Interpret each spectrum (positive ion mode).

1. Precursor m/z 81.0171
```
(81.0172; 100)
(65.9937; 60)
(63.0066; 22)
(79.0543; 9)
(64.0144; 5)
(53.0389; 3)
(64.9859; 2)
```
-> Mass differences fit H2O to 63.0066. Retention 778 s.

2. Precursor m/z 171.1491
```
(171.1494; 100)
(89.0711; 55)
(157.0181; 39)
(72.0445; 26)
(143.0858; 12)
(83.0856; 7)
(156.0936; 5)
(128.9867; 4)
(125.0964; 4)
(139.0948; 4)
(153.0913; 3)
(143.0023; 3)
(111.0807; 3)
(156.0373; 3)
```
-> [M+H]+ of C9H18N2O; a weak lead is 3-Cyclohexyl-1,1-dimethylurea, CN(C)C(=O)NC1CCCCC1 or something close to it. Retention 767 s.
Chance of each structure for C9H18N2O [M+H]+: 3-Cyclohexyl-1,1-dimethylurea, CN(C)C(=O)NC1CCCCC1: 0.29 | not listed: 0.71
Fragment ions: m/z 72.0445 C3H6NO+ (loss of C6H13N) | m/z 83.0856 C6H11+ (loss of C3H8N2O) | m/z 89.0711 C3H9N2O+ (loss of C6H10) | m/z 111.0807 C7H11O+ (loss of C2H8N2) | m/z 125.0964 C8H13O+ (loss of CH6N2) | m/z 171.1494 C9H19N2O+ (precursor)

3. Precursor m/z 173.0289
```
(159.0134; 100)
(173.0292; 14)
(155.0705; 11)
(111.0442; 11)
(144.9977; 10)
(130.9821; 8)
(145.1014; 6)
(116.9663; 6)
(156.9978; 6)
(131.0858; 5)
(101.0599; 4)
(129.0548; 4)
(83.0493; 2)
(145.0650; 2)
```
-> Small ions: 111.0442 C6H7O2+. Retention 793 s.

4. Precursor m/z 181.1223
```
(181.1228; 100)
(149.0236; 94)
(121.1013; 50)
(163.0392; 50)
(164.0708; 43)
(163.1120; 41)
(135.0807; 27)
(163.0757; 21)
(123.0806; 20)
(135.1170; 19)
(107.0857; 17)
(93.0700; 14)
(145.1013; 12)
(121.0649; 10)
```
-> C11H17O2+; most likely C11H16O2 as [M+H]+. No structure assigned. Retention 789 s.
Chance of each structure for C11H16O2 [M+H]+: Dihydroactinidiolide, CC1(C)CCCC2(C)OC(=O)C=C12: 0.22 | not listed: 0.78
Fragment ions: m/z 93.0700 C7H9+ (loss of C4H8O2) | m/z 107.0857 C8H11+ (loss of C3H6O2) | m/z 121.0649 C8H9O+ (loss of C3H8O) | m/z 121.1013 C9H13+ (loss of C2H4O2) | m/z 123.0806 C8H11O+ (loss of C3H6O) | m/z 135.0807 C9H11O+ (loss of C2H6O) | m/z 135.1170 C10H15+ (loss of CH2O2) | m/z 145.1013 C11H13+ (loss of 2 H2O) | m/z 163.1120 C11H15O+ (loss of H2O) | m/z 181.1228 C11H17O2+ (precursor)

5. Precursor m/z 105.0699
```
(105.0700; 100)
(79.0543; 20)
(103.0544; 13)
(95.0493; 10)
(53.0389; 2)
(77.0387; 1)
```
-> Ion formula C8H9+; adduct and structure open. Retention 768 s.

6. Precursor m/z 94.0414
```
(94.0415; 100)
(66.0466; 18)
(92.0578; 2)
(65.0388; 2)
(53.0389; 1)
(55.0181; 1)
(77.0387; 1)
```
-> Mass differences fit CO to 66.0466. Small ions: 65.0388 C5H5+, 53.0389 C4H5+. Retention 783 s.

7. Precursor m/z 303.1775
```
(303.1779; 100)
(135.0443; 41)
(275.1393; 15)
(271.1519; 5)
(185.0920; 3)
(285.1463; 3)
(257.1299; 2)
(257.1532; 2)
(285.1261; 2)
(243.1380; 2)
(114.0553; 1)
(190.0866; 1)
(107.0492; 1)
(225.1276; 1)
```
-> Ion formula C13H28NaO6+; adduct and structure open. This ion alone may not settle the call. Retention 797 s.

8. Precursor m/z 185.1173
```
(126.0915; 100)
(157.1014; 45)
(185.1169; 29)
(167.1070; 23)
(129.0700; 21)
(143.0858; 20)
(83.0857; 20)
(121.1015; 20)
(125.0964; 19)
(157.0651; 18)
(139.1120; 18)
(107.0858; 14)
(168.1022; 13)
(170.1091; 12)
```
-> C10H17O3+; most likely C10H16O3 as [M+H]+. No structure assigned. Retention 779 s.

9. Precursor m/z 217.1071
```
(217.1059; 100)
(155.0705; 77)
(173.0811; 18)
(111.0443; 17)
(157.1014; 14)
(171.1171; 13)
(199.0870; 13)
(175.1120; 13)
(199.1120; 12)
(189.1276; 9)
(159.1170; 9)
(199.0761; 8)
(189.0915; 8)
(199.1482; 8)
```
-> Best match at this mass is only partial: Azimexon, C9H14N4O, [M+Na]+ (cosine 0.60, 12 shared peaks). Tentative formulas, best first: C10H17O5+ (37% of fragment height). Small ions: 155.0705 C8H11O3+, 111.0443 C6H7O2+. Retention 792 s.

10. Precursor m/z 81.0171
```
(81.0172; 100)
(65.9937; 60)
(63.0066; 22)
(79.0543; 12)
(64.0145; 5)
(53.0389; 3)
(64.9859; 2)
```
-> Mass differences fit H2O to 63.0066. Retention 767 s.

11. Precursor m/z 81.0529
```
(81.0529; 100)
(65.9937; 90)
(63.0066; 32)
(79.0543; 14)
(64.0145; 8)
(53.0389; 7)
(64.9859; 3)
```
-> Best ion formula, uncertain: C5H6N+. The selected precursor is its M+1 isotope peak. Retention 789 s.

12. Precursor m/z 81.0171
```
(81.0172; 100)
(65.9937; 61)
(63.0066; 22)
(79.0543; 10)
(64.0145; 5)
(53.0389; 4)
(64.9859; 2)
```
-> Mass differences fit H2O to 63.0066. Retention 788 s.

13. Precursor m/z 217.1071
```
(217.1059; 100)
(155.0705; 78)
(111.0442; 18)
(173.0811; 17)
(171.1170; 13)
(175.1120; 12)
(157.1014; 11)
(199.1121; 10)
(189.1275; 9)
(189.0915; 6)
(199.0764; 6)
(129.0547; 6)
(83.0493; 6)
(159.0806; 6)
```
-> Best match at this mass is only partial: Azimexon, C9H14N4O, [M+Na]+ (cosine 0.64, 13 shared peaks). Tentative formulas, best first: C10H17O5+ (43% of fragment height). If right, neutral C10H16O5, [M+H]+. If C10H17O5+: main product ions: 173.0811 C8H13O4+, 155.0705 C8H11O3+, 129.0547 C6H9O3+, 111.0442 C6H7O2+, 83.0493 C5H7O+. Retention 781 s.

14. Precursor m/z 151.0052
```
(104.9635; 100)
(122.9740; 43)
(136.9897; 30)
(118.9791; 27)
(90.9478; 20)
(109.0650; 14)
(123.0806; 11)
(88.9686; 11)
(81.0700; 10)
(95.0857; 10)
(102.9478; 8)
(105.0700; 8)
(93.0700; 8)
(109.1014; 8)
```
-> Likely inorganic or metal-containing ion. Retention 770 s.

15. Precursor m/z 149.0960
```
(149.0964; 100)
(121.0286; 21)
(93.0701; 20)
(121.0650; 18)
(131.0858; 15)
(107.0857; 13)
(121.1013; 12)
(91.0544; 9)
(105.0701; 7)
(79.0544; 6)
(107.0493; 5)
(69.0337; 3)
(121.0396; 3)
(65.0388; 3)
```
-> Ion formula C10H13O+; adduct and structure open. Retention 766 s.
Fragment ions: m/z 65.0388 C5H5+ (loss of C5H8O) | m/z 69.0337 C4H5O+ (loss of C6H8) | m/z 79.0544 C6H7+ (loss of C4H6O) | m/z 91.0544 C7H7+ (loss of C3H6O) | m/z 93.0701 C7H9+ (loss of C3H4O) | m/z 105.0701 C8H9+ (loss of C2H4O) | m/z 107.0493 C7H7O+ (loss of C3H6) | m/z 107.0857 C8H11+ (loss of C2H2O) | m/z 121.0650 C8H9O+ (loss of C2H4) | m/z 121.1013 C9H13+ (loss of CO) | m/z 131.0858 C10H11+ (loss of H2O) | m/z 149.0964 C10H13O+ (precursor)

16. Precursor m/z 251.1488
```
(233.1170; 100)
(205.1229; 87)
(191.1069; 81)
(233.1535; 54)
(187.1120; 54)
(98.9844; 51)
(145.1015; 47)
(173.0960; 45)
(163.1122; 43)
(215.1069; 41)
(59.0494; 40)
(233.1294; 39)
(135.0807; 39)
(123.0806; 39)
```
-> Small ions: 163.1122 C11H15O+, 59.0494 C3H7O+. Retention 776 s.

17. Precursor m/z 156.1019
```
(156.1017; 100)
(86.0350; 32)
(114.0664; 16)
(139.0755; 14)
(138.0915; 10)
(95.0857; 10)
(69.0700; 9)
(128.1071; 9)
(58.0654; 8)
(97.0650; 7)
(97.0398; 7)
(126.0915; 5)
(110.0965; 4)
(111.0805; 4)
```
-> C8H14NO2+; most likely C8H13NO2 as [M+H]+. No structure assigned. Retention 766 s.
Chance of each structure for C8H13NO2 [M+H]+: Bemegride, CCC1(C)CC(=O)NC(=O)C1: 0.10 | not listed: 0.90
Fragment ions: m/z 58.0654 C3H8N+ (loss of C5H6O2) | m/z 69.0700 C5H9+ (loss of C3H5NO2) | m/z 95.0857 C7H11+ (loss of CH3NO2) | m/z 97.0650 C6H9O+ (loss of C2H5NO) | m/z 110.0965 C7H12N+ (loss of CH2O2) | m/z 111.0805 C7H11O+ (loss of CH3NO) | m/z 126.0915 C7H12NO+ (loss of CH2O) | m/z 128.1071 C7H14NO+ (loss of CO) | m/z 138.0915 C8H12NO+ (loss of H2O) | m/z 139.0755 C8H11O2+ (loss of NH3) | m/z 156.1017 C8H14NO2+ (precursor)

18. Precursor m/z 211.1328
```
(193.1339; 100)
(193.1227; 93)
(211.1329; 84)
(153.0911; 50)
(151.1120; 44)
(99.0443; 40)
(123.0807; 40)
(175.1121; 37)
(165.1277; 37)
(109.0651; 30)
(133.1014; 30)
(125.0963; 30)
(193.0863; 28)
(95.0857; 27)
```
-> Mass differences fit H2O to 193.1227, 2 H2O to 175.1121, CH2O2 to 165.1277, C2H4O2 to 151.1120. Small ions: 165.1277 C11H17O+, 151.1120 C10H15O+, 133.1014 C10H13+, 125.0963 C8H13O+, 123.0807 C8H11O+, 109.0651 C7H9O+, 99.0443 C5H7O2+, 95.0857 C7H11+. Retention 792 s.

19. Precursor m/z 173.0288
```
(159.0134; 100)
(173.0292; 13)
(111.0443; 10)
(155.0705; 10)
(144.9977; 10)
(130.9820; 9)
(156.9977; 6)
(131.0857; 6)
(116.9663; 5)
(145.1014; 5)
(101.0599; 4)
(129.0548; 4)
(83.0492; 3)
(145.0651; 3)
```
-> Small ions: 111.0443 C6H7O2+. Retention 782 s.

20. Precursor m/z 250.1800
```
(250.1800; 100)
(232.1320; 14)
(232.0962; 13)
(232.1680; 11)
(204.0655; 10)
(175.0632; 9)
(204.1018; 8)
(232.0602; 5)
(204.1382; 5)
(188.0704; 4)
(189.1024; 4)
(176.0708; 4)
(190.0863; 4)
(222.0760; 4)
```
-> Best ion formula, uncertain: C15H24NO2+. Retention 776 s.

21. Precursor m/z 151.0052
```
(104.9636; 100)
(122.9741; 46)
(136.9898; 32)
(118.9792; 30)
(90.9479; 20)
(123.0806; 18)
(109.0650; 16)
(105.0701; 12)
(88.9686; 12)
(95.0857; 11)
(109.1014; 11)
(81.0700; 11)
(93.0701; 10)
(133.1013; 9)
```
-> Likely inorganic or metal-containing ion. Retention 793 s.

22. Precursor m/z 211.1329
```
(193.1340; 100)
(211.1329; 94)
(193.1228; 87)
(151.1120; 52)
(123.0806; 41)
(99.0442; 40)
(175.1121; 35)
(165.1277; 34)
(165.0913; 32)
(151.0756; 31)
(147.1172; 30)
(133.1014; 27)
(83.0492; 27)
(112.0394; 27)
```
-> C12H19O3+; most likely C12H18O3 as [M+H]+. No structure assigned. Retention 781 s.
Chance of each structure for C12H18O3 [M+H]+: Jasmonic acid, CCC=CCC1C(=O)CCC1CC(=O)O: 0.16 | [(2E,5Z,7E)-9-hydroxy-7-methylnona-2,5,7-trienyl] acetate, CC(=O)OCC=CCC=CC(C)=CCO: 0.04 | not listed: 0.80
Fragment ions: m/z 83.0492 C5H7O+ | m/z 99.0442 C5H7O2+ | m/z 123.0806 C8H11O+ (loss of C4H8O2) | m/z 133.1014 C10H13+ (loss of C2H6O3) | m/z 147.1172 C11H15+ (loss of CH2O2 + H2O) | m/z 151.0756 C9H11O2+ (loss of C3H8O) | m/z 151.1120 C10H15O+ (loss of C2H4O2) | m/z 165.0913 C10H13O2+ (loss of C2H6O) | m/z 165.1277 C11H17O+ (loss of CH2O2) | m/z 175.1121 C12H15O+ (loss of 2 H2O) | m/z 193.1228 C12H17O2+ (loss of H2O) | m/z 211.1329 C12H19O3+ (precursor)

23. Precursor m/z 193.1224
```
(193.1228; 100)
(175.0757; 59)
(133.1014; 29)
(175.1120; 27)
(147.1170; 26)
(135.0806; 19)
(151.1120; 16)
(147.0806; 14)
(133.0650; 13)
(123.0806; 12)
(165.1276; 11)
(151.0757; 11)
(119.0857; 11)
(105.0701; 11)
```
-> Ion formula C12H17O2+; adduct and structure open. Retention 788 s.
Fragment ions: m/z 105.0701 C8H9+ (loss of C4H8O2) | m/z 119.0857 C9H11+ (loss of C3H6O2) | m/z 123.0806 C8H11O+ (loss of C4H6O) | m/z 133.0650 C9H9O+ (loss of C3H8O) | m/z 133.1014 C10H13+ (loss of C2H4O2) | m/z 135.0806 C9H11O+ (loss of C3H6O) | m/z 147.0806 C10H11O+ (loss of C2H6O) | m/z 147.1170 C11H15+ (loss of CH2O2) | m/z 151.0757 C9H11O2+ (loss of C3H6) | m/z 151.1120 C10H15O+ (loss of C2H2O) | m/z 165.1276 C11H17O+ (loss of CO) | m/z 175.1120 C12H15O+ (loss of H2O) | m/z 193.1228 C12H17O2+ (precursor)

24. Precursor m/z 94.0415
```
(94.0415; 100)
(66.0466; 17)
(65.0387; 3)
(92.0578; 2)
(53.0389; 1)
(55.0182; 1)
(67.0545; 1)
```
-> Mass differences fit CO to 66.0466. Small ions: 65.0387 C5H5+. Retention 793 s.

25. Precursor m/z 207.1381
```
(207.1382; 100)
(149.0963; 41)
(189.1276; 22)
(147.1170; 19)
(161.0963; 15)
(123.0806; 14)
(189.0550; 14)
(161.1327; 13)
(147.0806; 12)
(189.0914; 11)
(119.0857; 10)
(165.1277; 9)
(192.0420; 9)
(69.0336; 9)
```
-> C13H19O2+; most likely C13H18O2 as [M+H]+. No structure assigned. Retention 796 s.
Chance of each structure for C13H18O2 [M+H]+: 4-Oxo-b-ionone, CC(=O)C=CC1=C(C)C(=O)CCC1(C)C: 0.07 | CC1=CCC2(O1)C(C)=CC(=O)CC2(C)C: 0.06 | 3,5,5-trimethyl-4-[(E)-3-oxobut-1-enyl]cyclohex-3-en-1-one, CC(=O)C=CC1=C(C)CC(=O)CC1(C)C: 0.05 | not listed: 0.82
Fragment ions: m/z 69.0336 C4H5O+ | m/z 119.0857 C9H11+ (loss of C4H8O2) | m/z 123.0806 C8H11O+ (loss of C5H8O) | m/z 147.0806 C10H11O+ (loss of C3H8O) | m/z 147.1170 C11H15+ (loss of C2H4O2) | m/z 149.0963 C10H13O+ (loss of C3H6O) | m/z 161.0963 C11H13O+ (loss of C2H6O) | m/z 161.1327 C12H17+ (loss of CH2O2) | m/z 165.1277 C11H17O+ (loss of C2H2O) | m/z 189.1276 C13H17O+ (loss of H2O) | m/z 207.1382 C13H19O2+ (precursor)

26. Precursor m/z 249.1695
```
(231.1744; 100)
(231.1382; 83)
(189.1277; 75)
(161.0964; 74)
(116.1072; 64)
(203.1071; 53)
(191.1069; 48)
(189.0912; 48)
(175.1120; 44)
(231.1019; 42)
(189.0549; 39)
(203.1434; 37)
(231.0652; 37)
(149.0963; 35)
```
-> Small ions: 116.1072 C6H14NO+. Retention 782 s.

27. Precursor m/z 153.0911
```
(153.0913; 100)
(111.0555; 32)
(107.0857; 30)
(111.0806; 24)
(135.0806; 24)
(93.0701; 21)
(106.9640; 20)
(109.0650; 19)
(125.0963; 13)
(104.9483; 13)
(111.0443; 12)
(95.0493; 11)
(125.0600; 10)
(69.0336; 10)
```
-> C9H13O2+; most likely C9H12O2 as [M+H]+. No structure assigned. Retention 795 s.
Fragment ions: m/z 69.0336 C4H5O+ (loss of C5H8O) | m/z 93.0701 C7H9+ (loss of C2H4O2) | m/z 95.0493 C6H7O+ (loss of C3H6O) | m/z 107.0857 C8H11+ (loss of CH2O2) | m/z 109.0650 C7H9O+ (loss of C2H4O) | m/z 111.0443 C6H7O2+ (loss of C3H6) | m/z 111.0806 C7H11O+ (loss of C2H2O) | m/z 125.0600 C7H9O2+ (loss of C2H4) | m/z 125.0963 C8H13O+ (loss of CO) | m/z 135.0806 C9H11O+ (loss of H2O) | m/z 153.0913 C9H13O2+ (precursor)

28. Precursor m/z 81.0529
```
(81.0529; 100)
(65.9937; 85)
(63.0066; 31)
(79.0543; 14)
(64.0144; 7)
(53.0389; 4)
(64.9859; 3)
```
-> Best ion formula, uncertain: C5H6N+. The selected precursor is its M+1 isotope peak. Retention 767 s.

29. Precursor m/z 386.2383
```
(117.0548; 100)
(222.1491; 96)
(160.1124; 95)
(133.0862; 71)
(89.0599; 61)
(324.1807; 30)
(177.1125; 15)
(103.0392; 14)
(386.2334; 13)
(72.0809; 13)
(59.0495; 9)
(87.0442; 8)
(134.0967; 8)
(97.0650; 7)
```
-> Best ion formula, uncertain: C16H36NO9+. Retention 772 s.
Fragment ions: m/z 59.0495 C3H7O+ | m/z 87.0442 C4H7O2+ | m/z 89.0599 C4H9O2+ | m/z 97.0650 C6H9O+ | m/z 103.0392 C4H7O3+ | m/z 117.0548 C5H9O3+ | m/z 133.0862 C6H13O3+ | m/z 160.1124 C11H14N+ | m/z 177.1125 C8H17O4+ | m/z 222.1491 C13H20NO2+

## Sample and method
Acquired on: Q Exactive HF
Study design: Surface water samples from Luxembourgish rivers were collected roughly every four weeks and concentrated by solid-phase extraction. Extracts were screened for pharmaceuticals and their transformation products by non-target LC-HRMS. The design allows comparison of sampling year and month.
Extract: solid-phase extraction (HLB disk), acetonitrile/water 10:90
Setting: river, Luxembourg monitoring
Method: LC-HRMS Q Exactive HF, positive mode
Material: river surface water
Study: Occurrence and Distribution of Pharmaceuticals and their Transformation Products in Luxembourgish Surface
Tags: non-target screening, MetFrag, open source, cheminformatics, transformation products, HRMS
